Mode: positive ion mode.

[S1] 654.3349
major (30-100%) | 581.244 [C29H43O8P2+ (C4H11N lost)] / 525.181 [C25H35O8P2+]
moderate (5-30%) | 637.308 [C33H51O8P2+ (NH3 lost)] / 469.119 [C21H27O8P2+] / 393.087 [C15H23O8P2+] / 337.024 [C11H15O8P2+]
minor (0-5%) | 57.071
Best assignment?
Tentatively CC(C)(C)c1ccc(OP2(=O)OCC3(CO2)COP(=O)(Oc2ccc(C(C)(C)C)cc2C(C)(C)C)OC3)c(C(C)(C)C)c1 (C33H50O8P2, [M+NH4]+). Class: Organic phosphoric acids and derivatives. (p = 0.65). Collision energy 30.
Structure candidates for C33H50O8P2 [M+NH4]+, most likely first: CC(C)(C)c1ccc(OP2(=O)OCC3(CO2)COP(=O)(Oc2ccc(C(C)(C)C)cc2C(C)(C)C)OC3)c(C(C)(C)C)c1 (65%); none of these (35%)

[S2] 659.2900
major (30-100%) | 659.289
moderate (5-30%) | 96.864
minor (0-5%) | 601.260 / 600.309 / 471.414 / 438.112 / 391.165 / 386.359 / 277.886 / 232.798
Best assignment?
Best ion formula, uncertain: C33H50NaO8P2+. Another ion of the same compound would help confirm this. Collision energy 30.

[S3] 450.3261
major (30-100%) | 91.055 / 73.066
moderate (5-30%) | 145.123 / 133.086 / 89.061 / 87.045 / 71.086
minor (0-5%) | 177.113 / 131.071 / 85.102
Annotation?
Ranked ion formulas (unconfirmed): C23H48NO5S+ (88% of fragment height). Assuming C23H48NO5S+: main product ions: 145.123 C8H17O2+, 131.071 C6H11O3+, 91.055 C7H7+, 87.045 C4H7O2+, 85.102 C6H13+, 73.066 C4H9O+, 71.086 C5H11+. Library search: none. Collision energy 30.

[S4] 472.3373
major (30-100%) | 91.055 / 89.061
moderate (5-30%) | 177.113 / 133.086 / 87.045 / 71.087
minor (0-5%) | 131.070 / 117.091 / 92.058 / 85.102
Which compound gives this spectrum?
Low-mass fragments fit 133.086 C6H13O3+, 91.055 C7H7+, 89.061 C4H9O2+, 87.045 C4H7O2+, 71.087 C5H11+. Often a marker: 133.086 (polyethylene glycol unit), 91.055 (benzyl or tropylium), 89.061 (polyethylene glycol unit); isomers are possible. No confident formula. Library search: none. Collision energy 30.

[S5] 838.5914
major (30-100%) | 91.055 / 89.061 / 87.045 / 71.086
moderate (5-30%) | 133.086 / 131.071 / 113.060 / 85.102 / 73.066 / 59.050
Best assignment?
Low-mass fragments fit 133.086 C6H13O3+, 131.071 C6H11O3+, 113.060 C6H9O2+, 91.055 C7H7+, 89.061 C4H9O2+, 87.045 C4H7O2+, 73.066 C4H9O+, 71.086 C5H11+, 59.050 C3H7O+. Often a marker: 91.055 (benzyl or tropylium), 89.061 (polyethylene glycol unit); isomers are possible. No confident formula. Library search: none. Collision energy 30.

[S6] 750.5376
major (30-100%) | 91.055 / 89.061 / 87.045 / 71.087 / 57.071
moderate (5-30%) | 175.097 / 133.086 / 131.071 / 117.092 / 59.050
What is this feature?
Low-mass fragments fit 131.071 C6H11O3+, 117.092 C6H13O2+, 91.055 C7H7+, 89.061 C4H9O2+, 87.045 C4H7O2+, 71.087 C5H11+. Often a marker: 91.055 (benzyl or tropylium), 89.061 (polyethylene glycol unit); isomers are possible. No confident formula. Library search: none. Collision energy 30.

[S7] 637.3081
major (30-100%) | 581.244 [C29H43O8P2+ (C4H8 lost)] / 525.181 [C25H35O8P2+] / 393.087 / 337.024
moderate (5-30%) | 469.118 [C21H27O8P2+] / 295.109 [C8H25O7P2+] / 239.047 / 147.117 [C11H15+] / 83.050 [C5H7O+] / 57.071 [C4H9+]
What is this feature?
Tentatively CC(C)(C)c1ccc(OP2(=O)OCC3(CO2)COP(=O)(Oc2ccc(C(C)(C)C)cc2C(C)(C)C)OC3)c(C(C)(C)C)c1 (C33H50O8P2, [M+H]+). (p = 0.65). Collision energy 30.
Structure candidates for C33H50O8P2 [M+H]+, most likely first: CC(C)(C)c1ccc(OP2(=O)OCC3(CO2)COP(=O)(Oc2ccc(C(C)(C)C)cc2C(C)(C)C)OC3)c(C(C)(C)C)c1 (65%); none of these (35%)

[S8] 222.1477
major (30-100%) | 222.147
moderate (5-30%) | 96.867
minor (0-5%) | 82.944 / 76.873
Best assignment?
The ion is C11H21NNaO2+. Another ion of the same compound would help confirm this. Collision energy 30.

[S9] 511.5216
major (30-100%) | 256.264 [C16H34NO+]
minor (0-5%) | 256.292 / 256.236 / 96.866 / 59.974 / 59.971
Annotation?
Best ion formula, uncertain: C32H67N2O2+. (p = 0.74). Collision energy 30.

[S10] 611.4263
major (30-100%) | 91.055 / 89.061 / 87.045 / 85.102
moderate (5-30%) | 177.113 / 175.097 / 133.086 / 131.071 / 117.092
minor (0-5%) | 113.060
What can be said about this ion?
Low-mass fragments fit 133.086 C6H13O3+, 131.071 C6H11O3+, 117.092 C6H13O2+, 91.055 C7H7+, 89.061 C4H9O2+, 87.045 C4H7O2+, 85.102 C6H13+. Often a marker: 133.086 (polyethylene glycol unit), 91.055 (benzyl or tropylium), 89.061 (polyethylene glycol unit); isomers are possible. Ranked ion formulas (unconfirmed): C33H59N2O8+ (90% of fragment height). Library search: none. Collision energy 30.

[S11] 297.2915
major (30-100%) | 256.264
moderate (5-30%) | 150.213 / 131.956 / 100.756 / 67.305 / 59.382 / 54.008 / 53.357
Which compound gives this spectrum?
Best ion formula, uncertain: C18H37N2O+. Another ion of the same compound would help confirm this. Collision energy 30.

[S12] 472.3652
major (30-100%) | 91.055 [C7H7+] / 71.087 [C5H11+] / 57.071 [C4H9+]
moderate (5-30%) | 175.097 [C8H15O4+] / 131.071 [C6H11O3+] / 107.071 [C4H11O3+] / 101.060 [C5H9O2+] / 89.061 / 87.045 [C4H7O2+] / 59.050 [C3H7O+]
Best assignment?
Likely formula C26H46O6 ([M+NH4]+, ion C26H50NO6+). (p = 0.73). Collision energy 30.

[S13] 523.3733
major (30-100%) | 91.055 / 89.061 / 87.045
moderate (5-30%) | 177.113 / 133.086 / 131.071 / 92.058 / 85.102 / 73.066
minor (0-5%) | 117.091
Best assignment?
Low-mass fragments fit 133.086 C6H13O3+, 131.071 C6H11O3+, 91.055 C7H7+, 89.061 C4H9O2+, 87.045 C4H7O2+, 85.102 C6H13+, 73.066 C4H9O+. Often a marker: 133.086 (polyethylene glycol unit), 91.055 (benzyl or tropylium), 89.061 (polyethylene glycol unit); isomers are possible. No confident formula. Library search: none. Collision energy 30.

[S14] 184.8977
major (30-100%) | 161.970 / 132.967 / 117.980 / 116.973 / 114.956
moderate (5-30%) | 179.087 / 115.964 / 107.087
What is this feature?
Reads as inorganic or metal-containing ion. (p = 0.65). Collision energy 30.

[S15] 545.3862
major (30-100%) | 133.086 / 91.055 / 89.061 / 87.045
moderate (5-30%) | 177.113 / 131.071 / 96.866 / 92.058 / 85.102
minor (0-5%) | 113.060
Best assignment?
Low-mass fragments fit 133.086 C6H13O3+, 131.071 C6H11O3+, 91.055 C7H7+, 89.061 C4H9O2+, 87.045 C4H7O2+, 85.102 C6H13+. Often a marker: 133.086 (polyethylene glycol unit), 91.055 (benzyl or tropylium), 89.061 (polyethylene glycol unit); isomers are possible. No confident formula. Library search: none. Collision energy 30.

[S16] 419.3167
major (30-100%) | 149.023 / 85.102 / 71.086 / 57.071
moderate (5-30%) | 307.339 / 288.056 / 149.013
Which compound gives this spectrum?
Low-mass fragments fit 85.102 C6H13+, 71.086 C5H11+. No confident formula. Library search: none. Collision energy 30.

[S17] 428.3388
major (30-100%) | 91.055 [C7H7+] / 71.086 [C5H11+] / 57.071 [C4H9+]
moderate (5-30%) | 131.071 [C6H11O3+] / 103.076 [C5H11O2+] / 89.060 / 87.045 [C4H7O2+] / 59.050 [C3H7O+]
minor (0-5%) | 113.133 [C8H17+] / 96.864
What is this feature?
Likely formula C24H42O5 ([M+NH4]+, ion C24H46NO5+). (p = 0.74). Collision energy 30.

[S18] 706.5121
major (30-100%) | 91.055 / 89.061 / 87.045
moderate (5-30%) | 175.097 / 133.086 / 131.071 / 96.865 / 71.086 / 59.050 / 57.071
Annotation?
Ranked ion formulas (unconfirmed): C37H72NO11+ (61% of fragment height). Assuming C37H72NO11+: fragments: 175.097 C8H15O4+, 131.071 C6H11O3+, 91.055 C7H7+, 87.045 C4H7O2+, 71.086 C5H11+, 59.050 C3H7O+, 57.071 C4H9+. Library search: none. Collision energy 30.

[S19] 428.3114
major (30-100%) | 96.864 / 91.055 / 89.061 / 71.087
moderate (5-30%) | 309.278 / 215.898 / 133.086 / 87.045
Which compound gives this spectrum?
Low-mass fragments fit 91.055 C7H7+, 89.061 C4H9O2+, 87.045 C4H7O2+. Often a marker: 91.055 (benzyl or tropylium), 89.061 (polyethylene glycol unit); isomers are possible. No confident formula. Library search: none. Collision energy 30.

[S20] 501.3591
major (30-100%) | 91.055 [C7H7+] / 89.061 / 87.045 [C4H7O2+]
moderate (5-30%) | 177.112 / 133.086 / 131.071 [C6H11O3+] / 96.864 / 92.058 / 85.102 [C6H13+] / 71.087 [C5H11+]
Identity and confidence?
Best ion formula, uncertain: C31H49O5+. (p = 0.78). Collision energy 30.
Structure candidates for C31H48O5 [M+H]+, most likely first: CCCCCCCCC=C1CC(C(COCc2ccccc2)OC(=O)CC(C(C)C)C(C)C)OC1=O (11%); CCCCCCCCC(=O)OC(COCc1ccccc1)C1CC(=CCC(C(C)C)C(C)C)C(=O)O1 (4%); none of these (85%)

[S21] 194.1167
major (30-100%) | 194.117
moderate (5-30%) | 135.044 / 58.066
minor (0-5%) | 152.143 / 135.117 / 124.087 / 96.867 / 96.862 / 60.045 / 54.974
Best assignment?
Mass differences fit C3H9N to 135.044. Low-mass fragments fit 135.117 C10H15+, 60.045 C2H6NO+. No confident formula. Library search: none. Collision energy 30.

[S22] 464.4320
major (30-100%) | 133.086 / 89.060
moderate (5-30%) | 464.427 / 353.836 / 96.863 / 87.045 [C4H7O2+] / 85.102 [C6H13+] / 73.066 [C4H9O+] / 71.086 [C5H11+] / 57.071 [C4H9+]
Annotation?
Best ion formula, uncertain: C26H58NO5+. (p = 0.58). Collision energy 30.
Structure candidates for C26H54O5 [M+NH4]+, most likely first: 2-[2-[2-(2-octadecoxyethoxy)ethoxy]ethoxy]ethanol, CCCCCCCCCCCCCCCCCCOCCOCCOCCOCCO (21%); none of these (79%)

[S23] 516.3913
major (30-100%) | 91.055 [C7H7+] / 87.045 [C4H7O2+] / 71.086 [C5H11+] / 57.071 [C4H9+]
moderate (5-30%) | 151.097 [C6H15O4+] / 133.086 / 131.071 [C6H11O3+] / 101.060 [C5H9O2+] / 89.060 / 59.050 [C3H7O+]
Identity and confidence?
Best ion formula, uncertain: C28H54NO7+. (p = 0.51). Collision energy 30.
Structure candidates for C28H50O7 [M+NH4]+, most likely first: CCCCCCCCCCc1ccc(OCCOCCOCCOCCOCCOCCO)cc1 (17%); none of these (83%)

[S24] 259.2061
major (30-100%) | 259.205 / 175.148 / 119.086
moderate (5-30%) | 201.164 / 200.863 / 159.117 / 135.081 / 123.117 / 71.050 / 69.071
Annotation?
Low-mass fragments fit 159.117 C12H15+, 135.081 C9H11O+, 123.117 C9H15+, 119.086 C9H11+, 71.050 C4H7O+, 69.071 C5H9+. No confident formula. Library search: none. Collision energy 30.

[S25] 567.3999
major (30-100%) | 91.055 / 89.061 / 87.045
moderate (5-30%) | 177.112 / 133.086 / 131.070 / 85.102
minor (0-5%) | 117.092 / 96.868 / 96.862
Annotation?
Low-mass fragments fit 133.086 C6H13O3+, 91.055 C7H7+, 89.061 C4H9O2+, 87.045 C4H7O2+, 85.102 C6H13+. Often a marker: 133.086 (polyethylene glycol unit), 91.055 (benzyl or tropylium), 89.061 (polyethylene glycol unit); isomers are possible. No confident formula. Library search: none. Collision energy 30.

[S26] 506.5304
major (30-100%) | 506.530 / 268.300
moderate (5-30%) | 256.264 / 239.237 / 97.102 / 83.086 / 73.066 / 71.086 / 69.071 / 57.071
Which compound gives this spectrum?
The ion is C34H68NO+. Collision energy 30.

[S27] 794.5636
major (30-100%) | 91.055 [C7H7+] / 89.060 [C4H9O2+] / 87.045 [C4H7O2+] / 71.087 [C5H11+] / 57.071 [C4H9+]
moderate (5-30%) | 133.086 [C6H13O3+] / 131.071 [C6H11O3+] / 96.864 / 60.058 / 59.050 [C3H7O+]
Which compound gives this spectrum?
Best ion formula, uncertain: C41H80NO13+. (p = 0.55). Collision energy 30.

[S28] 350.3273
major (30-100%) | 151.097 [C6H15O4+] / 89.061
moderate (5-30%) | 133.086 / 107.071 [C4H11O3+] / 96.864 / 85.102 [C6H13+] / 73.029 [C3H5O2+] / 71.086 [C5H11+] / 60.048 / 57.071 [C4H9+]
Best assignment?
Likely formula C19H40O4 ([M+NH4]+, ion C19H44NO4+). (p = 0.88). Collision energy 30.
Structure candidates for C19H40O4 [M+NH4]+, most likely first: 2-[2-(2-tridecoxyethoxy)ethoxy]ethanol, CCCCCCCCCCCCCOCCOCCOCCO (50%); 2-[2-(2-tridecan-2-yloxyethoxy)ethoxy]ethanol, CCCCCCCCCCCC(C)OCCOCCOCCO (9%); none of these (41%)

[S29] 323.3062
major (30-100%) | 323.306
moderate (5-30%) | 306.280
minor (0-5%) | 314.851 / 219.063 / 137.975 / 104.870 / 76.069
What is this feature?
Best ion formula, uncertain: C20H39N2O+. Collision energy 30.

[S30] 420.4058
major (30-100%) | 171.138 [C10H19O2+] / 89.060 / 71.086 [C5H11+]
moderate (5-30%) | 151.097 [C6H15O4+] / 133.086 / 107.071 [C4H11O3+] / 96.868 / 96.863 / 85.102 [C6H13+] / 57.071 [C4H9+]
Best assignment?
Likely formula C24H50O4 ([M+NH4]+, ion C24H54NO4+). Class: Organooxygen compounds. (p = 0.75). Collision energy 30.
Structure candidates for C24H50O4 [M+NH4]+, most likely first: 2-[2-(2-octadecoxyethoxy)ethoxy]ethanol, CCCCCCCCCCCCCCCCCCOCCOCCOCCO (38%); 1-[2-[2-(2-nonoxyethoxy)ethoxy]ethoxy]nonane, CCCCCCCCCOCCOCCOCCOCCCCCCCCC (5%); 1-[2-[2-(2-hexoxyethoxy)ethoxy]ethoxy]dodecane, CCCCCCCCCCCCOCCOCCOCCOCCCCCC (3%); 1-[2-[2-(2-octoxyethoxy)ethoxy]ethoxy]decane, CCCCCCCCCCOCCOCCOCCOCCCCCCCC (3%); 2-(2-methoxy-3-octadecoxypropoxy)ethanol, CCCCCCCCCCCCCCCCCCOCC(COCCO)OC (3%); none of these (48%)

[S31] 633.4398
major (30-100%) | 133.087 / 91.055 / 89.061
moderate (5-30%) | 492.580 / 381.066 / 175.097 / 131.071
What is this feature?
Low-mass fragments fit 133.087 C6H13O3+, 91.055 C7H7+, 89.061 C4H9O2+. Often a marker: 133.087 (polyethylene glycol unit), 91.055 (benzyl or tropylium), 89.061 (polyethylene glycol unit); isomers are possible. Ranked ion formulas (unconfirmed): C37H61O8+ (86% of fragment height). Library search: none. Collision energy 30.

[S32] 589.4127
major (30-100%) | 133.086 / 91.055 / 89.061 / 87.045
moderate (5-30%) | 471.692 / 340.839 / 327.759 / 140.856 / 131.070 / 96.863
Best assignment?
Low-mass fragments fit 133.086 C6H13O3+, 91.055 C7H7+, 89.061 C4H9O2+, 87.045 C4H7O2+. Often a marker: 133.086 (polyethylene glycol unit), 91.055 (benzyl or tropylium), 89.061 (polyethylene glycol unit); isomers are possible. Ranked ion formulas (unconfirmed): C35H57O7+ (57% of fragment height). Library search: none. Collision energy 30.

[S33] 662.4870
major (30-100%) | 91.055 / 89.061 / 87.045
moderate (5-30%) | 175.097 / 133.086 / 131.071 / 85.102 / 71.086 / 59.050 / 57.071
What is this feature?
Low-mass fragments fit 133.086 C6H13O3+, 131.071 C6H11O3+, 91.055 C7H7+, 89.061 C4H9O2+, 87.045 C4H7O2+, 85.102 C6H13+, 71.086 C5H11+. Often a marker: 133.086 (polyethylene glycol unit), 91.055 (benzyl or tropylium), 89.061 (polyethylene glycol unit); isomers are possible. Ranked ion formulas (unconfirmed): C35H68NO10+ (83% of fragment height). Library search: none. Collision energy 30.

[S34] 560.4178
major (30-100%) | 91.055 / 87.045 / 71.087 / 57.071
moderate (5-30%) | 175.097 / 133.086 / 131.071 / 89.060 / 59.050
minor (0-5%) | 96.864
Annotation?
Ranked ion formulas (unconfirmed): C30H58NO8+ (69% of fragment height). Assuming C30H58NO8+: assigned ions: 175.097 C8H15O4+, 131.071 C6H11O3+, 91.055 C7H7+, 87.045 C4H7O2+, 71.087 C5H11+, 59.050 C3H7O+, 57.071 C4H9+. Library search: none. Collision energy 30.
